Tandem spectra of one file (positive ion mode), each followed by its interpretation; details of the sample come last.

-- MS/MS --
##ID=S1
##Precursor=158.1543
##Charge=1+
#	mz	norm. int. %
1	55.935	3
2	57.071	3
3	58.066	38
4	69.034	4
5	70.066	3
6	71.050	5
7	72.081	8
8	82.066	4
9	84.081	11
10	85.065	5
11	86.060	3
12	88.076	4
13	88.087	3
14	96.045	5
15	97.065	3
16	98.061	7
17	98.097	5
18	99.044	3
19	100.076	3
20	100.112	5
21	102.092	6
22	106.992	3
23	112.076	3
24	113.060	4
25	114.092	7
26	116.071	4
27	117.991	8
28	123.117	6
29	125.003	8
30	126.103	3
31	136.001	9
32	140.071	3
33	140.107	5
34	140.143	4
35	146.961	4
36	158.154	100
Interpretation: Tentative composition C9H20NO+. Confidence 0.86. Elutes at 0.8 min.
Fragment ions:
  158.154 C9H20NO+ precursor
  140.143 C9H18N+ (loss of H2O)
  123.117 C9H15+ (loss of H2O + NH3)
  114.092 C6H12NO+ (loss of C3H8)
  102.092 C5H12NO+ (loss of C4H8)
  100.112 C6H14N+ (loss of C3H6O)
  100.076 C5H10NO+ (loss of C4H10)
  98.097 C6H12N+ (loss of C3H8O)
  88.076 C4H10NO+ (loss of C5H10)
  86.060 C4H8NO+ (loss of C5H12)
  85.065 C5H9O+ (loss of C4H11N)
  84.081 C5H10N+ (loss of C4H10O)
  82.066 C5H8N+ (loss of C4H12O)
  72.081 C4H10N+ (loss of C5H10O)
  71.050 C4H7O+ (loss of C5H13N)
  70.066 C4H8N+ (loss of C5H12O)
  69.034 C4H5O+ (loss of C5H15N)
  58.066 C3H8N+ (loss of C6H12O)
  57.071 C4H9+ (loss of C5H11NO)
Chance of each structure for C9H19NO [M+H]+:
  2,2,6,6-Tetramethyl-4-piperidinol, CC1(C)CC(O)CC(C)(C)N1, p=0.18
  other, p=0.82

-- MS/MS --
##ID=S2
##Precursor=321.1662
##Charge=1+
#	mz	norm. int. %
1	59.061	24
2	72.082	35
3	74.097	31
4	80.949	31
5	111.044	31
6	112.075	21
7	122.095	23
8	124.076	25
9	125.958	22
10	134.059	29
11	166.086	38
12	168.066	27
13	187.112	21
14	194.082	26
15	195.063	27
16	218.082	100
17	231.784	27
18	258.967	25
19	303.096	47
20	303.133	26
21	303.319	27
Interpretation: Tentative composition C13H25N2O7+. This ion alone may not settle the call. Confidence 0.60. Elutes at 0.8 min.
Fragment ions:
  303.133 C13H21NO7+•
  218.082 C12H12NO3+ (loss of CH13NO4)
  194.082 C10H12NO3+ (loss of C3H13NO4)
  168.066 C8H10NO3+ (loss of C5H15NO4)
  166.086 C9H12NO2+ (loss of C4H13NO5)
  124.076 C7H10NO+ (loss of C6H15NO6)
  111.044 C6H7O2+
  74.097 C4H12N+
  72.082 C4H10N+
  59.061 C2H7N2+

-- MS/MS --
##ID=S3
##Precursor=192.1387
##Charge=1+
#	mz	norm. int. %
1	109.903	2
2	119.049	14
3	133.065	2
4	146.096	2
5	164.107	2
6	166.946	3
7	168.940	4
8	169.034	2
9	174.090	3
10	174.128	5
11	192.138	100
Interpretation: Tentative composition C12H18NO+. This scan alone may not settle the call. Confidence 0.80. Elutes at 0.9 min.
Fragment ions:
  192.138 C12H18NO+ precursor
  174.128 C12H16N+ (loss of H2O)
  164.107 C10H14NO+ (loss of C2H4)
  146.096 C10H12N+ (loss of C2H6O)
  133.065 C9H9O+ (loss of C3H9N)
  119.049 C8H7O+ (loss of C4H11N)

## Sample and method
Source given for the study: environmental samples
MS platform: Q Exactive HF
Preparation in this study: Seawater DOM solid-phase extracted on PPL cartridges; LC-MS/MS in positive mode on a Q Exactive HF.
Method: LC-MS/MS positive mode, Q Exactive HF
Material: seawater dissolved organic matter
Extract: PPL solid-phase extraction
Setting: ocean cast 43
Data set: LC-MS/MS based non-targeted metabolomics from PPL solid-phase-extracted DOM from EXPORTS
Keywords: DOM, LC-MS/MS
